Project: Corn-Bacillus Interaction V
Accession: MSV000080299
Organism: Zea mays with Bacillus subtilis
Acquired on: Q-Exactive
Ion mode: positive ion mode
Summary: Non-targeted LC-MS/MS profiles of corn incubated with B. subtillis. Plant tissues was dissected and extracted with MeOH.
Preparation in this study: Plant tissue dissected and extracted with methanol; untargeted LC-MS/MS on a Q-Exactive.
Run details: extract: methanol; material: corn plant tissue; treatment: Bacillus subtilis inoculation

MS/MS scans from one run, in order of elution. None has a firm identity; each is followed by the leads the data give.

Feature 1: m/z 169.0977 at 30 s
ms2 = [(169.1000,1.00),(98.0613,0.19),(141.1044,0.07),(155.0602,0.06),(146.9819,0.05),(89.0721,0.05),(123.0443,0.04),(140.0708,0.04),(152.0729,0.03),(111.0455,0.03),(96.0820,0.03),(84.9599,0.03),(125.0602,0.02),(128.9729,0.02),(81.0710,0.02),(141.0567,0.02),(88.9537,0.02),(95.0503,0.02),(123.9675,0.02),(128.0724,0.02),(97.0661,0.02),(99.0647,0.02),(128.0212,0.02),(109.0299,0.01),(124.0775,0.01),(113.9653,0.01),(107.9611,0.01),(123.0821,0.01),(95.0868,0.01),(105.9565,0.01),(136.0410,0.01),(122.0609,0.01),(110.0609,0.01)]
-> Low-mass fragments fit 140.0708 C7H10NO2+, 125.0602 C7H9O2+, 123.0443 C7H7O2+. No confident formula. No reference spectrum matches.

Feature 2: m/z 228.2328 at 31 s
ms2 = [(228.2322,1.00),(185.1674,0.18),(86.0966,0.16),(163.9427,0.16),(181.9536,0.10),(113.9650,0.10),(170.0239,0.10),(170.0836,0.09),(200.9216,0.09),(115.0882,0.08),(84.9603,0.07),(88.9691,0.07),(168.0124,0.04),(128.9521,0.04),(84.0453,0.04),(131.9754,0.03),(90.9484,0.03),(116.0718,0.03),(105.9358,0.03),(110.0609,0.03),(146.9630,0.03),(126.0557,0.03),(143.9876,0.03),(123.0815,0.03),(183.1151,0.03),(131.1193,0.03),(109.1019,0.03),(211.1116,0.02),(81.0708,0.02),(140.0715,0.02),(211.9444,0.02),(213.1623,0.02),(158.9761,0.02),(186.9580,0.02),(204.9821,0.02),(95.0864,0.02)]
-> Ion formula probably C14H30NO+. A better scan would help confirm this.

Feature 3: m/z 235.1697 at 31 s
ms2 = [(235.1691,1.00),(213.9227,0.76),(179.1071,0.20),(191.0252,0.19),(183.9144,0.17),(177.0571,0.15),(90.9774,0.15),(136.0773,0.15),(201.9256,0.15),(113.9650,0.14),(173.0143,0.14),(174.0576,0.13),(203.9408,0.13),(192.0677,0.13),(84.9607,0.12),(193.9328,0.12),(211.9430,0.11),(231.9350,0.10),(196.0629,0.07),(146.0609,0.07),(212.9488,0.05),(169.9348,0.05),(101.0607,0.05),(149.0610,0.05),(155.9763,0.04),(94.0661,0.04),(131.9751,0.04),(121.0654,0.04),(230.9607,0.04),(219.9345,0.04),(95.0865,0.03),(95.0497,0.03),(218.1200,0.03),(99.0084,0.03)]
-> Losses from the precursor: C4H8 to 179.1071. Ion formula probably C15H23O2+. A better scan would help confirm this. Much of the strong signal is not assigned to this ion.

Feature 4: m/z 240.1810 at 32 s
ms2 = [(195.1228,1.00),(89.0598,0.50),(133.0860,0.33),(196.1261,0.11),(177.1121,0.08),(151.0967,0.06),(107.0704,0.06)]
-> Losses from the precursor: C2H7N to 195.1228. Likely 3,6,9,12-Tetraoxatetradecan-1-ol, CCOCCOCCOCCOCCO (C10H22O5, [M+NH4]+). Class: Organooxygen compounds. Confidence 0.73.
Candidates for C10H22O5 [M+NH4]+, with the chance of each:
  3,6,9,12-Tetraoxatetradecan-1-ol, CCOCCOCCOCCOCCO, p=0.73
  something else, p=0.27

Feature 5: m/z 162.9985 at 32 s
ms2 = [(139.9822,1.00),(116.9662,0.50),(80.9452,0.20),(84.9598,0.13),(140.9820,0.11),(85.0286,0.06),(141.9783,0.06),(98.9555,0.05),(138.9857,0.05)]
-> Reads as inorganic or metal-containing ion. Confidence 0.80.

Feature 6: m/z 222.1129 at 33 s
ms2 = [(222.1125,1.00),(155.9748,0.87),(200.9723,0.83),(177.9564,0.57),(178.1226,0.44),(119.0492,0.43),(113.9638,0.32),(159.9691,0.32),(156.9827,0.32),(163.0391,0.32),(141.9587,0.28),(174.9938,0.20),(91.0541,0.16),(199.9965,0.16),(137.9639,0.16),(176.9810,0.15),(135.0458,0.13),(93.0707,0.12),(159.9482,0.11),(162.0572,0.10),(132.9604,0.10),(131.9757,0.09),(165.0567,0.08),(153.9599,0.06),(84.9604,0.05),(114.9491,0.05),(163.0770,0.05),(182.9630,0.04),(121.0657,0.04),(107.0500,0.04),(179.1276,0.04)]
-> Losses from the precursor: CO2 to 178.1226, C3H9N to 163.0391, C5H7NO3 to 93.0707. The ion is C12H16NO3+. Much of the strong signal is not assigned to this ion.

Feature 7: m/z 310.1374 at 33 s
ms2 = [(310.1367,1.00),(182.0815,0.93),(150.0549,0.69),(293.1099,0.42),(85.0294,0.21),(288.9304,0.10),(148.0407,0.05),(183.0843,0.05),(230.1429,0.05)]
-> Losses from the precursor: NH3 to 293.1099. Ranked ion formulas (unconfirmed): C12H21N3NaO5+ (score 0.24, explains 71%). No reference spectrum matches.

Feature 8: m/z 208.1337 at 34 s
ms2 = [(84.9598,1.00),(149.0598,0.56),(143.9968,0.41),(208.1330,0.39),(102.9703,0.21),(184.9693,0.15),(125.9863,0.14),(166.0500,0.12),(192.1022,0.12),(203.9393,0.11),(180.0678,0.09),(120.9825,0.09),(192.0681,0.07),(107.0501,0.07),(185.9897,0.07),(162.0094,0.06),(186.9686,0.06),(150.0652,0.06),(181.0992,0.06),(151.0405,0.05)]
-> Losses from the precursor: C3H9N to 149.0598. Ion formula probably C12H18NO2+. Much of the strong signal is not assigned to this ion.

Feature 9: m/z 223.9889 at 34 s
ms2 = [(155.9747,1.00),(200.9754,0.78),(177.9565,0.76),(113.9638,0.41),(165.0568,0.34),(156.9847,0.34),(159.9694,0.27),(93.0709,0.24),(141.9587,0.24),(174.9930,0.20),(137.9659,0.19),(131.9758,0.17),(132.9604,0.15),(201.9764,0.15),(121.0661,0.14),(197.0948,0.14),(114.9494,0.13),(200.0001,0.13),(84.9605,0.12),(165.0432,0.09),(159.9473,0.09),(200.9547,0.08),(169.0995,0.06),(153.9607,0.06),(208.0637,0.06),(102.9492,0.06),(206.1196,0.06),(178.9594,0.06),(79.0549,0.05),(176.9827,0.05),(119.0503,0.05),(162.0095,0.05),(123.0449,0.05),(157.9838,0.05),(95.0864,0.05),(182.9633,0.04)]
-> Reads as inorganic or metal-containing ion. Confidence 0.80.

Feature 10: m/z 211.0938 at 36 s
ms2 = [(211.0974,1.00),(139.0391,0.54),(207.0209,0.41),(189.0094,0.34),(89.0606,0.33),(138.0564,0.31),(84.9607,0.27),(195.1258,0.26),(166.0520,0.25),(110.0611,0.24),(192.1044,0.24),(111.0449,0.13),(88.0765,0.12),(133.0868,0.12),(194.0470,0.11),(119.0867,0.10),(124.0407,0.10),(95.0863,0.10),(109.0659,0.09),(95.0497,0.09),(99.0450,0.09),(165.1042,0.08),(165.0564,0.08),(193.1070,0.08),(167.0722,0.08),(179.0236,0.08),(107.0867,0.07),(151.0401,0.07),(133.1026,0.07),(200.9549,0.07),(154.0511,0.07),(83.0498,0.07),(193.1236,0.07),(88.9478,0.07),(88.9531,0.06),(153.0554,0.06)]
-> Low-mass fragments fit 139.0391 C7H7O3+, 83.0498 C5H7O+. No confident formula. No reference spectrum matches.

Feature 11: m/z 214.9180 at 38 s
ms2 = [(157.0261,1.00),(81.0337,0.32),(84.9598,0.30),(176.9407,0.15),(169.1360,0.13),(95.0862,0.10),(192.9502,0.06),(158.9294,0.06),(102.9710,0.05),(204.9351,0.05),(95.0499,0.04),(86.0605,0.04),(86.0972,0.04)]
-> Reads as inorganic or metal-containing ion. Confidence 0.80.

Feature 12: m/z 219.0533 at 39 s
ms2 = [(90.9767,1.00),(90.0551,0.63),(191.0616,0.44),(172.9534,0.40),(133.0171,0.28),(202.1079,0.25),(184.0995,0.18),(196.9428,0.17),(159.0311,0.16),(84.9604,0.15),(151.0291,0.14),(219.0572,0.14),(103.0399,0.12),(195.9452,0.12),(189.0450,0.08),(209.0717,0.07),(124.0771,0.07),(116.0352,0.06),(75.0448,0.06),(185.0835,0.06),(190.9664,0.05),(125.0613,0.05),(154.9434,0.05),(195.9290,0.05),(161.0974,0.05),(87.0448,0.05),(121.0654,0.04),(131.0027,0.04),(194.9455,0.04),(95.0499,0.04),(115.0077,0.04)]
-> Losses from the precursor: C2H4O2 to 159.0311. Low-mass fragments fit 90.0551 C3H8NO2+, 75.0448 C3H7O2+. No confident formula. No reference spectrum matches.

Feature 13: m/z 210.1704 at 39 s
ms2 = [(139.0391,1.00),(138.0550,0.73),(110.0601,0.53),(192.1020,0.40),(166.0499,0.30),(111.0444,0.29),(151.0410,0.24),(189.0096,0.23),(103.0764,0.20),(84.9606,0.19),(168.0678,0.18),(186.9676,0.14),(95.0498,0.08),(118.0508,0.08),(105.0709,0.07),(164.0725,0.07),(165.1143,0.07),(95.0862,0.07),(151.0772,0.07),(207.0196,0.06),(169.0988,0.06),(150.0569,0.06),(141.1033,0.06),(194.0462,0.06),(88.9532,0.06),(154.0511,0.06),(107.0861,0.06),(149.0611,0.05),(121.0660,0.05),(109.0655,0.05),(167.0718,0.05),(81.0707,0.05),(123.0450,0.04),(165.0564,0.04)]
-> No confident formula. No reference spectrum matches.

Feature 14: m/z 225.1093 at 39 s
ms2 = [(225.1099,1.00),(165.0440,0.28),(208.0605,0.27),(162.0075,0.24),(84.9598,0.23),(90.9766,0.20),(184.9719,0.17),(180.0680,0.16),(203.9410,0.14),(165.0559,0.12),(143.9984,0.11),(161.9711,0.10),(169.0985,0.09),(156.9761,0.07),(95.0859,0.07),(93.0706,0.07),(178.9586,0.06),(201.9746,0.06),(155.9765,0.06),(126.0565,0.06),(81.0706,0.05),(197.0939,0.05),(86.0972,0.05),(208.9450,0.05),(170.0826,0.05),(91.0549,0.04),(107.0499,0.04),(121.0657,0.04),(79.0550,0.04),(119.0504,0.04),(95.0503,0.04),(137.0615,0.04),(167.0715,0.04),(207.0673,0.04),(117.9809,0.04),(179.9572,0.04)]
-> Low-mass fragments fit 95.0859 C7H11+, 81.0706 C6H9+. No confident formula. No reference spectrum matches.

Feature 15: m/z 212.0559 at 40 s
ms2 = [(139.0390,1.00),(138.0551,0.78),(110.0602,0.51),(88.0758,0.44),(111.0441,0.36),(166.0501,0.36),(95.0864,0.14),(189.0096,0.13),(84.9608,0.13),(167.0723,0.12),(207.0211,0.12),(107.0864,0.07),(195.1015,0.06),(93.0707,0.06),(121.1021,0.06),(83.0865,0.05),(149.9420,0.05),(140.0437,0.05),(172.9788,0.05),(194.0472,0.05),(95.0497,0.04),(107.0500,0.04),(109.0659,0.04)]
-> Losses from the precursor: CH2O2 to 166.0501, C2H2O3 to 138.0551. Likely DIMBOA, COc1ccc2c(c1)OC(O)C(=O)N2O (C9H9NO5, [M+H]+). Confidence 0.71.
Candidates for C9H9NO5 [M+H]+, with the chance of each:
  DIMBOA, COc1ccc2c(c1)OC(O)C(=O)N2O, p=0.71
  2,5-dihydroxy-7-methoxy-4H-1,4-benzoxazin-3-one, COc1cc(O)c2c(c1)OC(O)C(=O)N2, p=0.03
  something else, p=0.26

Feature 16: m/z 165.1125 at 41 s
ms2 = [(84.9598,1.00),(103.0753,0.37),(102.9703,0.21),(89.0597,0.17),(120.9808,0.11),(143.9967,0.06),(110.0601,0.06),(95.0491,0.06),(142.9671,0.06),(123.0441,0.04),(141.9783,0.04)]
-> The ion is C7H17O4+. Much of the strong signal is not assigned to this ion.
